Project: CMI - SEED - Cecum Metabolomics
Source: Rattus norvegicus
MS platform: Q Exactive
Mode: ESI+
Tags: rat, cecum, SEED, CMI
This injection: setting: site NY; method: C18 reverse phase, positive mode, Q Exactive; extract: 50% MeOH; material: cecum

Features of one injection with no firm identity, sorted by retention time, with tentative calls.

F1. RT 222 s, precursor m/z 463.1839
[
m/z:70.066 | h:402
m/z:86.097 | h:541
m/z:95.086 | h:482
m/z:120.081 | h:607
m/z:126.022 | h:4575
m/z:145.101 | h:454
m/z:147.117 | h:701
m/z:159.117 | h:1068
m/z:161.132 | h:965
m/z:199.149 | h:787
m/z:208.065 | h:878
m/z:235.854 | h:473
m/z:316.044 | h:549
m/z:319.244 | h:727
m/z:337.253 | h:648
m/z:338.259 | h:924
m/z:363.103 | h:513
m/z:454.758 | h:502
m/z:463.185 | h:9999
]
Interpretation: [M+Na]+ of C24H28N2O6; best candidate, uncertain: Diferuloyl putrescine, COc1cc(C=CC(=O)NCCCCNC(=O)C=Cc2ccc(O)c(OC)c2)ccc1O. This ion alone may not settle the call.
Fragment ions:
- 463.185 precursor
- 199.149 C15H19+
- 161.132 C12H17+
- 159.117 C12H15+
- 147.117 C11H15+
- 145.101 C11H13+
- 120.081 C8H10N+
- 95.086 C7H11+
- 86.097 C5H12N+
- 70.066 C4H8N+

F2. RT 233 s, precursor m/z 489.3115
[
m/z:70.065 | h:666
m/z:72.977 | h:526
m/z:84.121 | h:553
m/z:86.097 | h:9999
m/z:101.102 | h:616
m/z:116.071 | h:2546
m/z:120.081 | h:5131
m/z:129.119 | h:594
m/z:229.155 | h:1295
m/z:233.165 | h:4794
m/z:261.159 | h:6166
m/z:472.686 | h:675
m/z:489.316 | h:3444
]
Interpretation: By mass alone: 120.081 C8H10N+, 116.071 C5H10NO2+, 86.097 C5H12N+, 70.065 C4H8N+. Often a marker: 120.081 (phenylalanine immonium), 86.097 (leucine or isoleucine immonium); isomers are possible. Tentative formulas, best first: C31H41N2O3+ 0.27. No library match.

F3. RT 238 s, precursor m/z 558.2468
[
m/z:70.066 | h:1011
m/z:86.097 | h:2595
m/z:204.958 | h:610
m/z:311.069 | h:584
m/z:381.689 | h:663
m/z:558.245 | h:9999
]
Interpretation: By mass alone: 86.097 C5H12N+, 70.066 C4H8N+. Often a marker: 86.097 (leucine or isoleucine immonium), 70.066 (proline immonium); isomers are possible. No formula scored well. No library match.

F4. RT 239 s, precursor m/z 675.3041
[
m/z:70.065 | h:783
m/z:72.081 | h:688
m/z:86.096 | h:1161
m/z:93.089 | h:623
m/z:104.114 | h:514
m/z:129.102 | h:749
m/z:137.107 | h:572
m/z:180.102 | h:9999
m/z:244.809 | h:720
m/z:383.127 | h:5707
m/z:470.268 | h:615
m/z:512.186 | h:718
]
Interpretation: By mass alone: 137.107 C8H13N2+, 86.096 C5H12N+, 72.081 C4H10N+, 70.065 C4H8N+. No formula scored well. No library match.

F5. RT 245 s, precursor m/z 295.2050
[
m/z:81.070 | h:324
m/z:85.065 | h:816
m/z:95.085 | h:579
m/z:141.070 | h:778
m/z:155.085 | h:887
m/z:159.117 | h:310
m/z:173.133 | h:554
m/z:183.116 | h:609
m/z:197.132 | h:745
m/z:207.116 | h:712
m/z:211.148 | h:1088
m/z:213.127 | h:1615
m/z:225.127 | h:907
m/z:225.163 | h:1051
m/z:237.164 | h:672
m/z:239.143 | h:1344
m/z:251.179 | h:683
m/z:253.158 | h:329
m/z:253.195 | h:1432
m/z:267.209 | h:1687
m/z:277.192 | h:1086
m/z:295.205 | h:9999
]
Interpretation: Ion formula C21H27O+; adduct and structure open.
Fragment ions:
- 295.205 precursor
- 253.195 C19H25+ (C2H2O lost)
- 253.158 C18H21O+ (C3H6 lost)
- 251.179 C19H23+ (C2H4O lost)
- 239.143 C17H19O+ (C4H8 lost)
- 237.164 C18H21+ (C3H6O lost)
- 225.163 C17H21+ (C4H6O lost)
- 225.127 C16H17O+ (C5H10 lost)
- 213.127 C15H17O+ (C6H10 lost)
- 211.148 C16H19+ (C5H8O lost)
- 207.116 C16H15+ (C5H12O lost)
- 197.132 C15H17+ (C6H10O lost)
- 183.116 C14H15+
- 173.133 C13H17+
- 159.117 C12H15+
- 155.085 C12H11+
- 141.070 C11H9+
- 95.085 C7H11+
- 85.065 C5H9O+
- 81.070 C6H9+

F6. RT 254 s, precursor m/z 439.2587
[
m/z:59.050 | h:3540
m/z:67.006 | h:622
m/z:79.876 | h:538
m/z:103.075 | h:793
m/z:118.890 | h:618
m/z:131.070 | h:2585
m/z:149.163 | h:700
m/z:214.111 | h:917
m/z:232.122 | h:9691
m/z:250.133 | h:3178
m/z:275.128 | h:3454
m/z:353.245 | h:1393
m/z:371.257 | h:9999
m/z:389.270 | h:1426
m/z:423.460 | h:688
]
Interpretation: By mass alone: 131.070 C6H11O3+, 103.075 C5H11O2+, 59.050 C3H7O+. No formula scored well. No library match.

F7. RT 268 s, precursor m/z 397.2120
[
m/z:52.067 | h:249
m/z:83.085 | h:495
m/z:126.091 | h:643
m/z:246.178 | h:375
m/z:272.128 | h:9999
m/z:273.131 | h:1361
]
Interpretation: Best ion formula, uncertain: C23H29N2O4+.
Fragment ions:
- 272.128 C16H18NO3+
- 126.091 C7H12NO+
- 83.085 C6H11+

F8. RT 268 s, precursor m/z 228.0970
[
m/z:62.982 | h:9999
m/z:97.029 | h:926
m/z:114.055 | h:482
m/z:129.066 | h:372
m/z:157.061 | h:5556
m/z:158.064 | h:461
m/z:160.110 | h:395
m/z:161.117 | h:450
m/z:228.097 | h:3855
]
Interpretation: By mass alone: 157.061 C6H9N2O3+, 97.029 C5H5O2+. No formula scored well. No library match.

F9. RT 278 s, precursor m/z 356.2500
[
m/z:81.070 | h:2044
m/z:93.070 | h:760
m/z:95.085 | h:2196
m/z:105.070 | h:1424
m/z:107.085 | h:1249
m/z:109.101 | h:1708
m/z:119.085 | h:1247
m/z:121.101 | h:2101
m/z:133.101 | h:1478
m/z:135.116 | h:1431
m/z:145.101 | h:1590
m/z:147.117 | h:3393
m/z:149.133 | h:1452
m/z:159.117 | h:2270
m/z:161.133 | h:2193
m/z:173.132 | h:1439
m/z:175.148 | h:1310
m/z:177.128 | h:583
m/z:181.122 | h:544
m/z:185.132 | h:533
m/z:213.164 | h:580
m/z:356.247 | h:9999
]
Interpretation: By mass alone: 149.133 C11H17+, 147.117 C11H15+, 145.101 C11H13+, 135.116 C10H15+, 133.101 C10H13+, 121.101 C9H13+, 119.085 C9H11+, 109.101 C8H13+, 107.085 C8H11+, 105.070 C8H9+, 95.085 C7H11+, 93.070 C7H9+, 81.070 C6H9+. No formula scored well. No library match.

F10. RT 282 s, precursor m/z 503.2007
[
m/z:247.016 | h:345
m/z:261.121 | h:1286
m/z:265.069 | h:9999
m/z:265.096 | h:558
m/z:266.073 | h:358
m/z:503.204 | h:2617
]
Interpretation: No formula scored well. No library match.

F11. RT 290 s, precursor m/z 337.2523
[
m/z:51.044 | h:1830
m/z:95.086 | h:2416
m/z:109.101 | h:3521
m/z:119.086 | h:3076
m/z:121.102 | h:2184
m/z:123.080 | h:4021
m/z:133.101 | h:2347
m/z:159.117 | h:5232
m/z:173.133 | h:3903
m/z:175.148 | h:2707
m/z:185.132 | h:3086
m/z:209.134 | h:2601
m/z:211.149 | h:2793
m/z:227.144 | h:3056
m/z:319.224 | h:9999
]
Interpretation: Best ion formula, uncertain: C24H33O+. Likely class: Steroids and steroid derivatives. A better scan would help confirm this.
Fragment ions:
- 227.144 C16H19O+
- 211.149 C16H19+
- 185.132 C14H17+
- 175.148 C13H19+
- 173.133 C13H17+
- 159.117 C12H15+
- 133.101 C10H13+
- 123.080 C8H11O+
- 121.102 C9H13+
- 119.086 C9H11+
- 109.101 C8H13+
- 95.086 C7H11+
Candidates, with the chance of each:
- CC(CCC(=O)O)C1CCC2C3C(=O)CC4CC=CCC4(C)C3CCC12C as [M+H-2H2O]+ (in silico) (12%)
- CC(CCC=O)C1CCC2C3C(=O)CC4CC(=O)CCC4(C)C3CCC12C as [M+H-2H2O]+ (4%)
- CC1(C2CCC3C4CC=C5CC(O)CCC5(C)C4CCC32C)CCC(=O)O1 as [M+H-2H2O]+ (3%)
- CC12CCC(O)CC1=CC(=O)C1C2CCC2(C)C(C3=CCCC3)CCC12 as [M+H-H2O]+ (3%)
- none of these (78%)

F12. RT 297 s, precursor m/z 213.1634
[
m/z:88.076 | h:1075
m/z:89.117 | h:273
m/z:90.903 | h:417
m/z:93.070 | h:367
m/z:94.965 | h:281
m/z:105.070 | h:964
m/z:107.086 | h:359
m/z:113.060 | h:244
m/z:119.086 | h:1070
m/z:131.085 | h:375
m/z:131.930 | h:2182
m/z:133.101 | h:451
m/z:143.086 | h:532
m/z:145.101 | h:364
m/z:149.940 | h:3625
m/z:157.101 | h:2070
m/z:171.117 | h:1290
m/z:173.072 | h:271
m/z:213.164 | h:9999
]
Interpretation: Best ion formula, uncertain: C16H21+.
Fragment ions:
- 213.164 precursor
- 171.117 C13H15+ (C3H6 lost)
- 157.101 C12H13+ (C4H8 lost)
- 145.101 C11H13+ (C5H8 lost)
- 143.086 C11H11+ (C5H10 lost)
- 133.101 C10H13+ (C6H8 lost)
- 131.085 C10H11+ (C6H10 lost)
- 119.086 C9H11+ (C7H10 lost)
- 107.086 C8H11+
- 105.070 C8H9+
- 93.070 C7H9+

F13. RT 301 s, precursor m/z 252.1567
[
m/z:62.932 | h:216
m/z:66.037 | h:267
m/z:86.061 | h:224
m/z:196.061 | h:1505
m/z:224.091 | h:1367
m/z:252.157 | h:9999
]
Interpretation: Best ion formula, uncertain: C12H23NNaO3+. This ion alone may not settle the call.

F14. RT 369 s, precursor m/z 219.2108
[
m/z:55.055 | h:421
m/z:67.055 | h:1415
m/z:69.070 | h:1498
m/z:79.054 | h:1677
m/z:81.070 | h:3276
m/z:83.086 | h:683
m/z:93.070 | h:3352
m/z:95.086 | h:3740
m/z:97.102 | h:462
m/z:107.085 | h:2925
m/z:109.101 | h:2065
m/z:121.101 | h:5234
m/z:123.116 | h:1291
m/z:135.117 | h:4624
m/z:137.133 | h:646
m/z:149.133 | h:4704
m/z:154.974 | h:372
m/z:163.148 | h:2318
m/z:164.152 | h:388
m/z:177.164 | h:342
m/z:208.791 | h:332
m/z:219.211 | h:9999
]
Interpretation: Ion formula C16H27+; adduct and structure open. A better scan would help confirm this.
Fragment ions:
- 219.211 precursor
- 177.164 C13H21+ (C3H6 lost)
- 163.148 C12H19+ (C4H8 lost)
- 149.133 C11H17+ (C5H10 lost)
- 137.133 C10H17+ (C6H10 lost)
- 135.117 C10H15+ (C6H12 lost)
- 123.116 C9H15+ (C7H12 lost)
- 121.101 C9H13+ (C7H14 lost)
- 109.101 C8H13+
- 107.085 C8H11+
- 97.102 C7H13+
- 95.086 C7H11+
- 93.070 C7H9+
- 83.086 C6H11+
- 81.070 C6H9+
- 79.054 C6H7+
- 69.070 C5H9+
- 67.055 C5H7+
- 55.055 C4H7+

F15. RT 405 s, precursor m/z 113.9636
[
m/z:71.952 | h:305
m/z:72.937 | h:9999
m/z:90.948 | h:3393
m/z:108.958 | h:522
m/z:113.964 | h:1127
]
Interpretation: Likely iron adduct ion: FeC2H4NO+.
